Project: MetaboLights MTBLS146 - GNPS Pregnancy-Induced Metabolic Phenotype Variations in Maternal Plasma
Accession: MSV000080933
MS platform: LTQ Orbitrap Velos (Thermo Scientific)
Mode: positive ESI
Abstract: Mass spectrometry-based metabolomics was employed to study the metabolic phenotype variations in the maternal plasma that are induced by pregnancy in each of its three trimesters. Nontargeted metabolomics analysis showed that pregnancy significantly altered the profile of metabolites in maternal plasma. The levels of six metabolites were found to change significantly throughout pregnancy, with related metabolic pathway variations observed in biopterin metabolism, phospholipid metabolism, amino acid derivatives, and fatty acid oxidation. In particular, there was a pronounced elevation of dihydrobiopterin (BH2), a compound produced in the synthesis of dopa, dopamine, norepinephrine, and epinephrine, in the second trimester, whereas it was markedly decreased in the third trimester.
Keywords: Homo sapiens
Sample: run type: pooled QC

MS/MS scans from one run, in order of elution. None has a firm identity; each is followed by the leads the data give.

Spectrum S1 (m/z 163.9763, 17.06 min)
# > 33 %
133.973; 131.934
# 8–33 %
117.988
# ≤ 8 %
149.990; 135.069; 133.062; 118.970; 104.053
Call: Likely inorganic or metal-containing ion. A better scan would help confirm this. Estimated probability 0.75.

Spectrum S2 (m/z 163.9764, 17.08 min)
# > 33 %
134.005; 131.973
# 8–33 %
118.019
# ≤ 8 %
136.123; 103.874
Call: Likely inorganic or metal-containing ion. A better scan would help confirm this. Estimated probability 0.59.

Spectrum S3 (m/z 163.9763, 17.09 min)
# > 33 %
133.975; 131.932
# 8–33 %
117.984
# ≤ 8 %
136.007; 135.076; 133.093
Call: Likely inorganic or metal-containing ion. A better scan would help confirm this. Estimated probability 0.78.

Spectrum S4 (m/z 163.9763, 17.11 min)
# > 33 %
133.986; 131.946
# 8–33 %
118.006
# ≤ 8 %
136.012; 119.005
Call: Likely inorganic or metal-containing ion. A better scan would help confirm this. Estimated probability 0.68.

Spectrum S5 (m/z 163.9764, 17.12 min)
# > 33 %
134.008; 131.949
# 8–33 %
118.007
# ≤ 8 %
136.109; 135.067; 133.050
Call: Likely inorganic or metal-containing ion. A better scan would help confirm this. Estimated probability 0.68.

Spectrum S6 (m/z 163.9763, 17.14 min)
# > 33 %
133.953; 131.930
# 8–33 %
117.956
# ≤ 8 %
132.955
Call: Likely inorganic or metal-containing ion. A better scan would help confirm this. Estimated probability 0.66.

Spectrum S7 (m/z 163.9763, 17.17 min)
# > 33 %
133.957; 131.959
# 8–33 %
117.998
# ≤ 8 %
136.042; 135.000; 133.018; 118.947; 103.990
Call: Likely inorganic or metal-containing ion. A better scan would help confirm this. Estimated probability 0.74.

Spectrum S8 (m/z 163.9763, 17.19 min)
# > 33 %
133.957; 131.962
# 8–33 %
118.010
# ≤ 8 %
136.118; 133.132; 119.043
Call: Likely inorganic or metal-containing ion. A better scan would help confirm this. Estimated probability 0.69.

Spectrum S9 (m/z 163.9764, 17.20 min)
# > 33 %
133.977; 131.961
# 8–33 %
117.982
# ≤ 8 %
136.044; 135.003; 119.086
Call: Reads as iron adduct ion (FeC3H8O4+). A better scan would help confirm this. Estimated probability 0.85.

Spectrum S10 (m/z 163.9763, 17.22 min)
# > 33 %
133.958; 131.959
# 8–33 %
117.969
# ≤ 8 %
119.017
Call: Likely inorganic or metal-containing ion. A better scan would help confirm this. Estimated probability 0.71.

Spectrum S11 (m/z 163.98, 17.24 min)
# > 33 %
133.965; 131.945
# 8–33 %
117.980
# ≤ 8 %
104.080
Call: Likely inorganic or metal-containing ion. A better scan would help confirm this. Estimated probability 0.78.

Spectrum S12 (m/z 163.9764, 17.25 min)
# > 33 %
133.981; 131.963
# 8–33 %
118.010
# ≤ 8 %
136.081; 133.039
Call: Reads as iron adduct ion (FeC3H8O4+). A better scan would help confirm this. Estimated probability 0.85.

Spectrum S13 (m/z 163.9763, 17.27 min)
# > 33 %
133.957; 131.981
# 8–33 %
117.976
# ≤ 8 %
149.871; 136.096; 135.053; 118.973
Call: Reads as nickel adduct ion (NiC7H6O+). A better scan would help confirm this. Estimated probability 0.63.

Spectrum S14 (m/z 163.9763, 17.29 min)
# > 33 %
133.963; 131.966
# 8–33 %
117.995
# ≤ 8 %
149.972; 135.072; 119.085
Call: Likely inorganic or metal-containing ion. A better scan would help confirm this. Estimated probability 0.67.

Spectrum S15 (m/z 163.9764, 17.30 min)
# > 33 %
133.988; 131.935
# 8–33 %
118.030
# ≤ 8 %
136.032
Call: Likely inorganic or metal-containing ion. A better scan would help confirm this. Estimated probability 0.67.

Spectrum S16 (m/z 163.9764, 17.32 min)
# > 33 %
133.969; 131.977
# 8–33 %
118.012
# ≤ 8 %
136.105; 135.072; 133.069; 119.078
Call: Likely inorganic or metal-containing ion. A better scan would help confirm this. Estimated probability 0.70.

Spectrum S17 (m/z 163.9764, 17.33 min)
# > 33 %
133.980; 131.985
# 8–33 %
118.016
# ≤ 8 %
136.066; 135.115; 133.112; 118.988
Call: Reads as nickel adduct ion (NiC7H6O+). A better scan would help confirm this. Estimated probability 0.59.

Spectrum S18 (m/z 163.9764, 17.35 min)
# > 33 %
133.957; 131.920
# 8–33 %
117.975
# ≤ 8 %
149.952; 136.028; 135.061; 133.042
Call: Likely inorganic or metal-containing ion. A better scan would help confirm this. Estimated probability 0.72.

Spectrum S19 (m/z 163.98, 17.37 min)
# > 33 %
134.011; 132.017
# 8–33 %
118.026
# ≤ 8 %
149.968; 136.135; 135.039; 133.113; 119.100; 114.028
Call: Likely inorganic or metal-containing ion. A better scan would help confirm this. Estimated probability 0.78.

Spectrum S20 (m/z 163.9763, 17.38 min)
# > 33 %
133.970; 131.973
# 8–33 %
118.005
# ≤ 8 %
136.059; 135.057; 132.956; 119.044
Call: Likely inorganic or metal-containing ion. A better scan would help confirm this. Estimated probability 0.72.

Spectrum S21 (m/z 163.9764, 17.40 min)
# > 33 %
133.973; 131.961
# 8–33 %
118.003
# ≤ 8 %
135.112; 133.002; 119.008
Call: Reads as iron adduct ion (FeC3H8O4+). A better scan would help confirm this. Estimated probability 0.84.

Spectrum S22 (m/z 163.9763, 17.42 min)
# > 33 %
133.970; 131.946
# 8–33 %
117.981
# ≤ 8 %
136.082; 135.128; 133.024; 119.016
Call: Likely inorganic or metal-containing ion. A better scan would help confirm this. Estimated probability 0.75.
